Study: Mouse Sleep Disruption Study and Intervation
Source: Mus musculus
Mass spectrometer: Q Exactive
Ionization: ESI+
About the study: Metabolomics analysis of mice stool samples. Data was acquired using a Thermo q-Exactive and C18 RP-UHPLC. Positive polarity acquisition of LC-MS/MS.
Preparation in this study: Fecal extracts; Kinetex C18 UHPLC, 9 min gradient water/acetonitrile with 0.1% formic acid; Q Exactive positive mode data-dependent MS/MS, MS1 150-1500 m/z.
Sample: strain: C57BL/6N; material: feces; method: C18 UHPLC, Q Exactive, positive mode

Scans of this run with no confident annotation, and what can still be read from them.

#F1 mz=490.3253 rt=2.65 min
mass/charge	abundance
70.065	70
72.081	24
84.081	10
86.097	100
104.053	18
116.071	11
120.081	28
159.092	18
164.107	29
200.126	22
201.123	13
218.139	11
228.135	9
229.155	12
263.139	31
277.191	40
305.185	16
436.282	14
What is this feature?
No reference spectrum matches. Formula: undetermined. Small ions: 159.092 C10H11N2+, 116.071 C5H10NO2+, 86.097 C5H12N+, 84.081 C5H10N+, 72.081 C4H10N+, 70.065 C4H8N+. Possible markers: 159.092 (tryptophan immonium), 86.097 (leucine or isoleucine immonium), 70.065 (proline immonium).

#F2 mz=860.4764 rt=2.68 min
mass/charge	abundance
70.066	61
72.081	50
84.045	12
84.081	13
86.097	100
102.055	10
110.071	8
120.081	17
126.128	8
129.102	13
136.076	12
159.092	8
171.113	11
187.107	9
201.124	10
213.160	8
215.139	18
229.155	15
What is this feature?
Best ion formula, uncertain: C40H63N10O11+. The selected precursor is its M+1 isotope peak.

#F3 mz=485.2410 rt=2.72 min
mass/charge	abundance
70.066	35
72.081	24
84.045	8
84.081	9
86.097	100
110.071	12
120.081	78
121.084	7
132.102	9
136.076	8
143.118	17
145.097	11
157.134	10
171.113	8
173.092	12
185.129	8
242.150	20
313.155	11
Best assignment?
Best ion formula, uncertain: C22H37N4O6S+. Another ion of the same compound would help confirm this.
Fragment ions: 70.066: C4H8N+; 72.081: C4H10N+; 84.045: C4H6NO+; 84.081: C5H10N+; 86.097: C5H12N+; 110.071: C5H8N3+; 132.102: C6H14NO2+; 136.076: C8H10NO+; 143.118: C7H15N2O+; 145.097: C6H13N2O2+; 157.134: C8H17N2O+; 171.113: C8H15N2O2+; 173.092: C7H13N2O3+; 185.129: C9H17N2O2+; 242.150: C11H20N3O3+; 313.155: C10H25N4O5S+

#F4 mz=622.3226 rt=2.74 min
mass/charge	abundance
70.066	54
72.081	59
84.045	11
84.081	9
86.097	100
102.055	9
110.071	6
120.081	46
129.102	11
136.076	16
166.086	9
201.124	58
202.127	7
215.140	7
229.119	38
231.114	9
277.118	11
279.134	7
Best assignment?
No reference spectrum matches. Formula: undetermined. Small ions: 102.055 C4H8NO2+, 86.097 C5H12N+, 84.081 C5H10N+, 84.045 C4H6NO+, 72.081 C4H10N+, 70.066 C4H8N+. Possible markers: 86.097 (leucine or isoleucine immonium), 70.066 (proline immonium).

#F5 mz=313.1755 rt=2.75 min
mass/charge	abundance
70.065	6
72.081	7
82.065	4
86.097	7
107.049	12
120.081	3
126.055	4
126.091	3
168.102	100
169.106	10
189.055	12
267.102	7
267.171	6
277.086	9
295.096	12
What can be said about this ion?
Likely formula C15H24N2O5 ([M+H]+, ion C15H25N2O5+). Likely class: Carboxylic acids and derivatives.
Fragment ions: 70.065: C4H8N+; 72.081: C4H10N+; 86.097: C5H12N+; 107.049: C7H7O+; 168.102: C9H14NO2+; 267.171: C14H23N2O3+ loss of CH2O2

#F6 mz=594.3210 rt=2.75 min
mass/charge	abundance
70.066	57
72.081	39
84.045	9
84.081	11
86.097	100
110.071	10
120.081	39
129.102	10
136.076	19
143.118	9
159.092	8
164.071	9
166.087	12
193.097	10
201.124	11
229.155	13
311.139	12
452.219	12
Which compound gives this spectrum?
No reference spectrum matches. Formula: undetermined. Small ions: 159.092 C10H11N2+, 136.076 C8H10NO+, 86.097 C5H12N+, 84.081 C5H10N+, 84.045 C4H6NO+, 72.081 C4H10N+, 70.066 C4H8N+. Possible markers: 136.076 (tyrosine immonium), 86.097 (leucine or isoleucine immonium), 70.066 (proline immonium).

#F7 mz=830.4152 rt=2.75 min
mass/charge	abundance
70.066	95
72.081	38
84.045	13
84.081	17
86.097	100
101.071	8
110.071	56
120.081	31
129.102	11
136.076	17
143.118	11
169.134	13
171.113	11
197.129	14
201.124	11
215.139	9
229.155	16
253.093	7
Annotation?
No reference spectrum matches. Formula: undetermined. Small ions: 136.076 C8H10NO+, 101.071 C4H9N2O+, 86.097 C5H12N+, 84.081 C5H10N+, 84.045 C4H6NO+, 72.081 C4H10N+, 70.066 C4H8N+. Possible markers: 136.076 (tyrosine immonium), 86.097 (leucine or isoleucine immonium), 84.081 (lysine or pipecolate immonium).

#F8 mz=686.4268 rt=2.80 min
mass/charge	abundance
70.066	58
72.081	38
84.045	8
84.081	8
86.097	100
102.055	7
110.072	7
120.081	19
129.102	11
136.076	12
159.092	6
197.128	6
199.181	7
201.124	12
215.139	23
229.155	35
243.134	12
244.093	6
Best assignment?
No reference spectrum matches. Formula: undetermined. Small ions: 159.092 C10H11N2+, 102.055 C4H8NO2+, 86.097 C5H12N+, 84.081 C5H10N+, 84.045 C4H6NO+, 72.081 C4H10N+, 70.066 C4H8N+. Possible markers: 86.097 (leucine or isoleucine immonium), 70.066 (proline immonium).

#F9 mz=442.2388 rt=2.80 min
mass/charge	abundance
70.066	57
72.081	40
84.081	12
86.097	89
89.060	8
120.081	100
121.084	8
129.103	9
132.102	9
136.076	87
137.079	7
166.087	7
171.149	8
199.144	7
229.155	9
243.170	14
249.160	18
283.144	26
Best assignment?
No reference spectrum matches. Formula: undetermined. Small ions: 89.060 C4H9O2+, 86.097 C5H12N+, 84.081 C5H10N+, 72.081 C4H10N+, 70.066 C4H8N+. Possible markers: 86.097 (leucine or isoleucine immonium), 70.066 (proline immonium).

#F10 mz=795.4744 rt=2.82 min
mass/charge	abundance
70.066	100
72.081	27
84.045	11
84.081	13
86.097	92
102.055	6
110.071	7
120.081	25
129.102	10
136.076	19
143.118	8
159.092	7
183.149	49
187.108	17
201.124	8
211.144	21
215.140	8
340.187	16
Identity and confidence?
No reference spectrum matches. Formula: undetermined. Small ions: 159.092 C10H11N2+, 143.118 C7H15N2O+, 110.071 C5H8N3+, 102.055 C4H8NO2+, 86.097 C5H12N+, 84.081 C5H10N+, 84.045 C4H6NO+, 72.081 C4H10N+, 70.066 C4H8N+. Possible markers: 86.097 (leucine or isoleucine immonium), 70.066 (proline immonium).

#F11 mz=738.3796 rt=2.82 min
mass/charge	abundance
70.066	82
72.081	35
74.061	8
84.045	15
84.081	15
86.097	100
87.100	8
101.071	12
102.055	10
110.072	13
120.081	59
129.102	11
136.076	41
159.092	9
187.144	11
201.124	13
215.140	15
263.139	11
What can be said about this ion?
The ion is C37H52N7O9+. Likely class: Carboxylic acids and derivatives. A better scan would help confirm this.
Fragment ions: 70.066: C4H8N+; 72.081: C4H10N+; 74.061: C3H8NO+; 84.045: C4H6NO+; 84.081: C5H10N+; 86.097: C5H12N+; 101.071: C4H9N2O+; 102.055: C4H8NO2+; 110.072: C5H8N3+; 136.076: C8H10NO+; 159.092: C10H11N2+; 187.144: C9H19N2O2+; 201.124: C9H17N2O3+; 215.140: C10H19N2O3+; 263.139: C14H19N2O3+

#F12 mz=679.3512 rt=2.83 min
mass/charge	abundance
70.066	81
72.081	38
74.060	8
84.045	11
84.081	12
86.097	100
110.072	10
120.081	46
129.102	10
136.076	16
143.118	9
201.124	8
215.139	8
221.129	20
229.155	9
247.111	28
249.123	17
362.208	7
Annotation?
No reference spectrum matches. Formula candidates: C28H51N6O13+ (score 0.10, explains 97%). Small ions: 143.118 C7H15N2O+, 86.097 C5H12N+, 84.081 C5H10N+, 84.045 C4H6NO+, 74.060 C3H8NO+, 72.081 C4H10N+, 70.066 C4H8N+. Possible markers: 86.097 (leucine or isoleucine immonium), 70.066 (proline immonium).

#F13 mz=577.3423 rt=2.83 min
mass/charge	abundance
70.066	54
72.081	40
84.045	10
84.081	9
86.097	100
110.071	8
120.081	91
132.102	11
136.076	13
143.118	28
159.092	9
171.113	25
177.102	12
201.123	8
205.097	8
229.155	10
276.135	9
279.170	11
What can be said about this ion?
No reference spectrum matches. Formula: undetermined. Small ions: 159.092 C10H11N2+, 143.118 C7H15N2O+, 132.102 C6H14NO2+, 86.097 C5H12N+, 84.081 C5H10N+, 84.045 C4H6NO+, 72.081 C4H10N+, 70.066 C4H8N+. Possible markers: 86.097 (leucine or isoleucine immonium), 70.066 (proline immonium).

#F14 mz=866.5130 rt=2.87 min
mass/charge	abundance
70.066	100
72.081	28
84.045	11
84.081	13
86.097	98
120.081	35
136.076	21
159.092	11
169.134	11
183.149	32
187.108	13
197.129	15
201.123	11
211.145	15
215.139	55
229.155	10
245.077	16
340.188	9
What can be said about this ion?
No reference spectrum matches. Formula: undetermined. Small ions: 169.134 C9H17N2O+, 159.092 C10H11N2+, 136.076 C8H10NO+, 86.097 C5H12N+, 84.081 C5H10N+, 84.045 C4H6NO+, 72.081 C4H10N+, 70.066 C4H8N+. Possible markers: 136.076 (tyrosine immonium), 86.097 (leucine or isoleucine immonium), 70.066 (proline immonium).

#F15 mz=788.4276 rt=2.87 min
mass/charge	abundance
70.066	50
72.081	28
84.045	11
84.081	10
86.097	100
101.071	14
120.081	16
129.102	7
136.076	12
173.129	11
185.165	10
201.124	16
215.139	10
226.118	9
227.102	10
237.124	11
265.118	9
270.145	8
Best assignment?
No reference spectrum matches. Formula: undetermined. Small ions: 136.076 C8H10NO+, 101.071 C4H9N2O+, 86.097 C5H12N+, 84.081 C5H10N+, 84.045 C4H6NO+, 72.081 C4H10N+, 70.066 C4H8N+. Possible markers: 86.097 (leucine or isoleucine immonium), 70.066 (proline immonium).

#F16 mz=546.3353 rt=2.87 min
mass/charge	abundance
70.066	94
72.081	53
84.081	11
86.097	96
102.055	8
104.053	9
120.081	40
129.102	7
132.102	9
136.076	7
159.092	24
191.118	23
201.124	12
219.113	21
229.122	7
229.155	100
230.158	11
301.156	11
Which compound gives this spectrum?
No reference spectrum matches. Formula candidates: C30H48N3O4S+ (score 0.09, explains 97%). Small ions: 159.092 C10H11N2+, 136.076 C8H10NO+, 102.055 C4H8NO2+, 86.097 C5H12N+, 84.081 C5H10N+, 72.081 C4H10N+, 70.066 C4H8N+. Possible markers: 159.092 (tryptophan immonium), 86.097 (leucine or isoleucine immonium), 70.066 (proline immonium).

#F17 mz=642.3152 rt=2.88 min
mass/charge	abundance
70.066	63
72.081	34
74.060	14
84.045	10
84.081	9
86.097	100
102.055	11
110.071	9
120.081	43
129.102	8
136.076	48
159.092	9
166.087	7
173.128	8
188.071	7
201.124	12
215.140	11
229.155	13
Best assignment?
Best ion formula, uncertain: C32H44N5O9+. Another ion of the same compound would help confirm this.
Fragment ions: 70.066: C4H8N+; 72.081: C4H10N+; 74.060: C3H8NO+; 84.045: C4H6NO+; 84.081: C5H10N+; 86.097: C5H12N+; 102.055: C4H8NO2+; 110.071: C5H8N3+; 136.076: C8H10NO+; 159.092: C10H11N2+; 166.087: C9H12NO2+; 173.128: C8H17N2O2+; 188.071: C11H10NO2+; 201.124: C9H17N2O3+; 215.140: C10H19N2O3+; 229.155: C11H21N2O3+

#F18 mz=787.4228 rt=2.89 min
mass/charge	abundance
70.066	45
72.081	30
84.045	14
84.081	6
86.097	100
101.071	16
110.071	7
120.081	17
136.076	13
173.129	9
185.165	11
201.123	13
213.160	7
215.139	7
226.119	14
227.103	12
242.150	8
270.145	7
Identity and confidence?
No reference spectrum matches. Formula: undetermined. Small ions: 136.076 C8H10NO+, 101.071 C4H9N2O+, 86.097 C5H12N+, 84.081 C5H10N+, 84.045 C4H6NO+, 72.081 C4H10N+, 70.066 C4H8N+. Possible markers: 86.097 (leucine or isoleucine immonium), 70.066 (proline immonium).

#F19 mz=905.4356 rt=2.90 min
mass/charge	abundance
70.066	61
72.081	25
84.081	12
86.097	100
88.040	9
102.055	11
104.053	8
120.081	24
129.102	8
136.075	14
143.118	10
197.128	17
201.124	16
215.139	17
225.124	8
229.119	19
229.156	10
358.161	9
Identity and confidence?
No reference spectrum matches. Formula: undetermined. Small ions: 143.118 C7H15N2O+, 102.055 C4H8NO2+, 88.040 C3H6NO2+, 86.097 C5H12N+, 84.081 C5H10N+, 72.081 C4H10N+, 70.066 C4H8N+. Possible markers: 86.097 (leucine or isoleucine immonium), 70.066 (proline immonium).

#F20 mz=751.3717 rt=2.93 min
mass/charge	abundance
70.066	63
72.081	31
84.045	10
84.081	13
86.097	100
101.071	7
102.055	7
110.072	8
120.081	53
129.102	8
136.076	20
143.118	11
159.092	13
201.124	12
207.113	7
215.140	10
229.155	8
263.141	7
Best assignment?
Best ion formula, uncertain: C35H52N8NaO9+. Another ion of the same compound would help confirm this.
Fragment ions: 70.066: C4H8N+; 72.081: C4H10N+; 84.045: C4H6NO+; 84.081: C5H10N+; 86.097: C5H12N+; 101.071: C4H9N2O+; 102.055: C4H8NO2+; 110.072: C5H8N3+; 136.076: C8H10NO+; 143.118: C7H15N2O+; 159.092: C10H11N2+; 201.124: C9H17N2O3+; 207.113: C11H15N2O2+; 229.155: C11H21N2O3+

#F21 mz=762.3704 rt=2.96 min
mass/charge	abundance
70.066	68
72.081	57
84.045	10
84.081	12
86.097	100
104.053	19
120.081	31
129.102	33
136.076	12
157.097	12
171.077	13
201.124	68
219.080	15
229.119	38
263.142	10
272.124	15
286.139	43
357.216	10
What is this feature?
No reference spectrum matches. Formula: undetermined. Small ions: 86.097 C5H12N+, 84.081 C5H10N+, 84.045 C4H6NO+, 72.081 C4H10N+, 70.066 C4H8N+. Possible markers: 86.097 (leucine or isoleucine immonium), 70.066 (proline immonium).

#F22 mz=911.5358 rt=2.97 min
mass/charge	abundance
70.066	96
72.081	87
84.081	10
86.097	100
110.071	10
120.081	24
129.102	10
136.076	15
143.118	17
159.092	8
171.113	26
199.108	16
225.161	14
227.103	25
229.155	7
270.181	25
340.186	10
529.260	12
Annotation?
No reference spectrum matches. Formula: undetermined. Small ions: 159.092 C10H11N2+, 86.097 C5H12N+, 84.081 C5H10N+, 72.081 C4H10N+, 70.066 C4H8N+. Possible markers: 86.097 (leucine or isoleucine immonium), 70.066 (proline immonium).

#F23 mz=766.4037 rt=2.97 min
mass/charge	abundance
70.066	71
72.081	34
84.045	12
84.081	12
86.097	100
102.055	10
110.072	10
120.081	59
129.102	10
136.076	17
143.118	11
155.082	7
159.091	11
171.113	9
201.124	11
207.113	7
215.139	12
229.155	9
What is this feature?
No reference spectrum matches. Formula: undetermined. Small ions: 159.091 C10H11N2+, 143.118 C7H15N2O+, 136.076 C8H10NO+, 102.055 C4H8NO2+, 86.097 C5H12N+, 84.081 C5H10N+, 84.045 C4H6NO+, 72.081 C4H10N+, 70.066 C4H8N+. Possible markers: 136.076 (tyrosine immonium), 86.097 (leucine or isoleucine immonium), 70.066 (proline immonium).

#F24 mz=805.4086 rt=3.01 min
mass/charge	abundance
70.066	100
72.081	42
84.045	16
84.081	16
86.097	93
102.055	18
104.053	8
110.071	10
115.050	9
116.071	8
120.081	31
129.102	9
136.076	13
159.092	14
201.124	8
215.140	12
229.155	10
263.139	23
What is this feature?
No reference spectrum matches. Formula: undetermined. Small ions: 159.092 C10H11N2+, 136.076 C8H10NO+, 116.071 C5H10NO2+, 115.050 C4H7N2O2+, 102.055 C4H8NO2+, 86.097 C5H12N+, 84.081 C5H10N+, 84.045 C4H6NO+, 72.081 C4H10N+, 70.066 C4H8N+. Possible markers: 86.097 (leucine or isoleucine immonium), 84.081 (lysine or pipecolate immonium), 84.045 (glutamate or glutamine fragment).

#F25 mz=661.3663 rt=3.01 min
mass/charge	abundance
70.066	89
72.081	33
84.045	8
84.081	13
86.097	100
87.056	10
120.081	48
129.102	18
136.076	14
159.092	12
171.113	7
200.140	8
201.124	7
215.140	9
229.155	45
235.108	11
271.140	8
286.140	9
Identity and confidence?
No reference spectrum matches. Formula: undetermined. Small ions: 159.092 C10H11N2+, 136.076 C8H10NO+, 87.056 C3H7N2O+, 86.097 C5H12N+, 84.081 C5H10N+, 84.045 C4H6NO+, 72.081 C4H10N+, 70.066 C4H8N+. Possible markers: 86.097 (leucine or isoleucine immonium), 70.066 (proline immonium).
